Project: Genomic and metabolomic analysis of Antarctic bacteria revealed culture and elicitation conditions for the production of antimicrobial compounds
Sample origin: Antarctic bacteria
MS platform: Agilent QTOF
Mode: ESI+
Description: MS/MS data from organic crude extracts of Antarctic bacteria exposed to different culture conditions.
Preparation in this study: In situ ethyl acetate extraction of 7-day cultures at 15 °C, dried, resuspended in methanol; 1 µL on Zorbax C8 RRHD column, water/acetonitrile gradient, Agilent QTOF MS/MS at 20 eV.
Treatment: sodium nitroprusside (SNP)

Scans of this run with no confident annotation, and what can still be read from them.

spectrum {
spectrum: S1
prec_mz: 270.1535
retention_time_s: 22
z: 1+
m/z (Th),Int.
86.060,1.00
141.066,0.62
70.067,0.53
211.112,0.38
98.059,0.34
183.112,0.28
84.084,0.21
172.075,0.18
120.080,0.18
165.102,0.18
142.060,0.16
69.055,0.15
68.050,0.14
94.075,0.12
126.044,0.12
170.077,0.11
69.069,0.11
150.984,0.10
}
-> Fragments with one fitting formula: 86.060 C4H8NO+, 69.069 C5H9+, 68.050 C4H6N+. No confident formula. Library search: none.

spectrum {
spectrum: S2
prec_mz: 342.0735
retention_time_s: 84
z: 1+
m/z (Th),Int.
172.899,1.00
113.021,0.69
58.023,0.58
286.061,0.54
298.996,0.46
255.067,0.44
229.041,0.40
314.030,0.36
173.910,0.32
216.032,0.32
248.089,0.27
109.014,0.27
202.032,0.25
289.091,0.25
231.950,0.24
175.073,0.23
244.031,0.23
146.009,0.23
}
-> The ion is C15H18Cl2N3O2+. This scan alone may not settle the call.

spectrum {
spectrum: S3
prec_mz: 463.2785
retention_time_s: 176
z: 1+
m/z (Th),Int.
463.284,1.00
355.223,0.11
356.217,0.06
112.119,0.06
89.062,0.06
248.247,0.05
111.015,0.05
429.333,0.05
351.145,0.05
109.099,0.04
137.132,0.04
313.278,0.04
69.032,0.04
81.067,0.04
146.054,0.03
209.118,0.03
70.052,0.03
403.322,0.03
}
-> Fragments with one fitting formula: 137.132 C10H17+. No confident formula. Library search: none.

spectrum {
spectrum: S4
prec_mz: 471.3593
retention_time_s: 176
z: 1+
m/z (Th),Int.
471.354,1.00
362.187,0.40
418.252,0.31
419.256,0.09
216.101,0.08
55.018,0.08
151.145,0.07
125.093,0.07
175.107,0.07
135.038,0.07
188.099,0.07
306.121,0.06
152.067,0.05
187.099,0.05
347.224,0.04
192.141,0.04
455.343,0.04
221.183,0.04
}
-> Fragments with one fitting formula: 55.018 C3H3O+. No confident formula. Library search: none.

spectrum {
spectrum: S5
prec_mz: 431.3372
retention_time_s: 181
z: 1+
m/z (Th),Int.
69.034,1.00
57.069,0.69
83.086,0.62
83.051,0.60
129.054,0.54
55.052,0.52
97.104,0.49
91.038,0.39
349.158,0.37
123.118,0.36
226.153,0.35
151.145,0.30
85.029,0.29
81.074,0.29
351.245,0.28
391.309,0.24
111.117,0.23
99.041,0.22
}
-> The ion is C24H47O6+.

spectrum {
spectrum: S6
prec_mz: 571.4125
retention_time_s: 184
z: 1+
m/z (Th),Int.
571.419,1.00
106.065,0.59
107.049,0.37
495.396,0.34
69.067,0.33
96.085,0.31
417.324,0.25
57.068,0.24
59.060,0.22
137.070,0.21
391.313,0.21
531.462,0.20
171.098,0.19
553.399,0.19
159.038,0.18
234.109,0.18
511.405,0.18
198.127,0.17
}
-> Losses from the precursor: H2O to 553.399. Fragments with one fitting formula: 59.060 C2H7N2+, 57.068 C4H9+. Ranked ion formulas (unconfirmed): C34H55N2O5+, score 0.08. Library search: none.
